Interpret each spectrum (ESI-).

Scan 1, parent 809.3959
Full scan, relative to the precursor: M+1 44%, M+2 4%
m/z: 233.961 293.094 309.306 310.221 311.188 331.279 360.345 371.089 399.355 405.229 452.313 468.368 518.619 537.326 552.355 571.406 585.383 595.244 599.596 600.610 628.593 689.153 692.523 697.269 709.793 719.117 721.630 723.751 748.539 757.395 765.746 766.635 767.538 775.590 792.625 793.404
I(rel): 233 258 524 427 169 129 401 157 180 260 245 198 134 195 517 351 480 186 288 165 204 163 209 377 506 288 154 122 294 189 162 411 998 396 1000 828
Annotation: Ion formula probably C41H61O16-. Some main peaks are unassigned, so the spectrum may be mixed. Retention 5497 s. Collision energy 35.

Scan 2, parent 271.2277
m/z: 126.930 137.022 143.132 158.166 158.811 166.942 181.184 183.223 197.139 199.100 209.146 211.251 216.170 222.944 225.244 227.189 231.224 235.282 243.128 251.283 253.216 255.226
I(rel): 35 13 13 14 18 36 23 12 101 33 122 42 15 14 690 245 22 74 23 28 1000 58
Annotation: Ion formula probably C16H31O3-. Some main peaks are unassigned, so the spectrum may be mixed. Retention 5517 s. Collision energy 35.

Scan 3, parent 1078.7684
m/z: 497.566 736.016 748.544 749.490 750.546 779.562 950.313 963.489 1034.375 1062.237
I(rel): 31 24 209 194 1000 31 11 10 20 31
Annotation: A weak lead: PS 53:5, C59H106NO10P, [M+CH3COO]-. Estimated probability 0.55. Retention 5527 s. Collision energy 35.
Peaks:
m/z 748.544 C44H77O7P-•
m/z 750.546 C43H77NO7P-

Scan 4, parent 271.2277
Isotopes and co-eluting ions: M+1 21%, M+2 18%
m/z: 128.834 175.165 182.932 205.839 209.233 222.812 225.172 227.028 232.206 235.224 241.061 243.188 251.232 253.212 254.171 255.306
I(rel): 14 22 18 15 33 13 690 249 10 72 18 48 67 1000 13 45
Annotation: Ion formula probably C16H31O3-. Some main peaks are unassigned, so the spectrum may be mixed. Retention 5550 s. Collision energy 35.

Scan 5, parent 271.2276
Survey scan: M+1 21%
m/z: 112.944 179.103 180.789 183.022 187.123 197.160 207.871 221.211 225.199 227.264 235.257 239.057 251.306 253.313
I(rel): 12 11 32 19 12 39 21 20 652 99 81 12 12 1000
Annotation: Ion formula probably C16H31O3-. Some main peaks are unassigned, so the spectrum may be mixed. Retention 5560 s. Collision energy 35.

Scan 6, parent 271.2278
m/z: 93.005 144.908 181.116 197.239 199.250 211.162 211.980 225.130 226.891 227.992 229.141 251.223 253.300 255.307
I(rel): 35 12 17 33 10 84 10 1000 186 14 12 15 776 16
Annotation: Ion formula probably C16H31O3-. Some main peaks are unassigned, so the spectrum may be mixed. Retention 5581 s. Collision energy 35.

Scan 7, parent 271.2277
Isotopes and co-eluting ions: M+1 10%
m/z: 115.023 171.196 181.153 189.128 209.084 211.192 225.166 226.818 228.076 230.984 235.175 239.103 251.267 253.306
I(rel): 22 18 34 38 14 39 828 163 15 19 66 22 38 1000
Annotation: Ion formula probably C16H31O3-. Some main peaks are unassigned, so the spectrum may be mixed. Retention 5585 s. Collision energy 35.

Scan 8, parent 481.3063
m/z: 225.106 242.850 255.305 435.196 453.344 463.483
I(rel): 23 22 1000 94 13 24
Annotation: Candidate ion formulas, none certain: C29H41N2O4-, score 0.14. The spectrum may be mixed. Retention 5588 s. Collision energy 35.

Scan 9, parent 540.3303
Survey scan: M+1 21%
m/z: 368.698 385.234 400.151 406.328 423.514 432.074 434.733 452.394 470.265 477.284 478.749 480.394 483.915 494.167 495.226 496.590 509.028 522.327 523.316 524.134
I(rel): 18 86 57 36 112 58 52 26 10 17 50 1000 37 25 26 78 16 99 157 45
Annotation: Ion formula probably C25H51NO9P-. A better scan would help confirm this. Some main peaks are unassigned, so the spectrum may be mixed. Retention 5641 s. Collision energy 35.

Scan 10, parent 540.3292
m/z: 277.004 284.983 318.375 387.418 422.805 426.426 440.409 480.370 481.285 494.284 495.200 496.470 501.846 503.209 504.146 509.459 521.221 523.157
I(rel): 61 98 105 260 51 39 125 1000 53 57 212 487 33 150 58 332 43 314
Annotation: Ion formula probably C25H51NO9P-. A better scan would help confirm this. Some main peaks are unassigned, so the spectrum may be mixed. Retention 5647 s. Collision energy 35.

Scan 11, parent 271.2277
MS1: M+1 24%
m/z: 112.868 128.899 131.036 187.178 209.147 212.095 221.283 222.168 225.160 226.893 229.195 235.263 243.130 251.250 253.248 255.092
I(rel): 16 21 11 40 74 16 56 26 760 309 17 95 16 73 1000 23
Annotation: Ion formula probably C16H31O3-. Some main peaks are unassigned, so the spectrum may be mixed. Retention 5649 s. Collision energy 35.

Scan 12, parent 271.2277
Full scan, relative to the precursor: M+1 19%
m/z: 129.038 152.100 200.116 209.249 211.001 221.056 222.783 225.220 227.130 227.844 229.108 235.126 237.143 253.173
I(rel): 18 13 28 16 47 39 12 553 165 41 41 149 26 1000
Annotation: Ion formula probably C16H31O3-. Some main peaks are unassigned, so the spectrum may be mixed. Retention 5652 s. Collision energy 35.

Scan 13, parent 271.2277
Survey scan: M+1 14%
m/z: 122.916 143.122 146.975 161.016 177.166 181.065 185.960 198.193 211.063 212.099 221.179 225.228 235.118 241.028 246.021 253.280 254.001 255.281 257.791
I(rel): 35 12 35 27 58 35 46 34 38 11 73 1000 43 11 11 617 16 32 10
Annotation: Ion formula probably C16H31O3-. Some main peaks are unassigned, so the spectrum may be mixed. Retention 5678 s. Collision energy 35.

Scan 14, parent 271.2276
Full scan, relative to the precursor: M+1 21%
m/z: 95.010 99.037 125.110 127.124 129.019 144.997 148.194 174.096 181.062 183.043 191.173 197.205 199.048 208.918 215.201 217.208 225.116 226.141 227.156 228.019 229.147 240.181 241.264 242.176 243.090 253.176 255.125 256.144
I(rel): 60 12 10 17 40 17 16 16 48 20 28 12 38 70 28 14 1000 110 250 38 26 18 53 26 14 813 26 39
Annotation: Ion formula probably C16H31O3-. Some main peaks are unassigned, so the spectrum may be mixed. Retention 5698 s. Collision energy 35.

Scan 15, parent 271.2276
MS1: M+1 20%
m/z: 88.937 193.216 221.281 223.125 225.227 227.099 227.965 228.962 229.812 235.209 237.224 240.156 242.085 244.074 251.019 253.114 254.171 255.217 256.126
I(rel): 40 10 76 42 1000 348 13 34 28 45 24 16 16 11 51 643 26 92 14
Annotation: Ion formula probably C16H31O3-. Some main peaks are unassigned, so the spectrum may be mixed. Retention 5701 s. Collision energy 35.

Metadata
Listed for the study as a whole: Petroselinum crispum, blank sample
Acquired on: LTQ-FT (Thermo Fisher Scientific)
Run details: treatment: cultivation shelf grown, 15N labeled; tissue: root; organism: Petroselinum crispum
Title: LC-MS analysis of parsley
Repository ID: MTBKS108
